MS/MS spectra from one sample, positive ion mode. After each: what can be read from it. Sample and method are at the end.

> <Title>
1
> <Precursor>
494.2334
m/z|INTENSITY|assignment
86.0970|52|C5H12N+
136.0727|23|
156.0713|25|
194.1174|29|C11H16NO2+
195.0766|24|C9H11N2O3+
212.1315|39|C14H16N2+•
221.1269|24|
230.1382|100|C11H20NO4+
231.1383|24|C15H19O2+
260.1266|32|C15H18NO3+
293.1497|28|
297.1075|28|
410.1947|35|
440.2015|36|C20H30N3O8+ (3 H2O lost)
Annotation: Best ion formula, uncertain: C20H36N3O11+. This scan alone may not settle the call. Estimated probability 0.65. It comes off at 1.5 min.

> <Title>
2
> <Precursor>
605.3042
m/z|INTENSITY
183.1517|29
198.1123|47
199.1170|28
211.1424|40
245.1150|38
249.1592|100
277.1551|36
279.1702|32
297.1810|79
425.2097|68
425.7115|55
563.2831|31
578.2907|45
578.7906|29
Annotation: Neutral losses: HCN to 578.2907. It comes off at 2.8 min.

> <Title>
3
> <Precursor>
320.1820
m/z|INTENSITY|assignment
75.0537|5|
84.0431|5|
86.0595|12|C4H8NO+
86.0957|100|C5H12N+
87.0554|8|C3H7N2O+
87.0991|6|
128.1064|15|C7H14NO+ (C6H12N2O5 lost)
129.1011|5|
143.1174|15|C7H15N2O+ (C6H11NO5 lost)
173.1284|81|C8H17N2O2+ (C5H9NO4 lost)
174.1321|5|
185.1634|10|
201.1232|6|C9H17N2O3+ (C4H9NO3 lost)
237.1289|6|
Annotation: Ion C13H26N3O6+, likely [M+H]+ of C13H25N3O6; structure open. Estimated probability 0.76. It comes off at 1.2 min.

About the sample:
Organism: Selenomonas noxia
Instrument: maXis
Strain: Selenomonas noxia F0398
Time: 72 h anaerobic incubation
Method: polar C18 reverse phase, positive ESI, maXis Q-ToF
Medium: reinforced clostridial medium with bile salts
Extract: methanol
Material: bacterial culture
Data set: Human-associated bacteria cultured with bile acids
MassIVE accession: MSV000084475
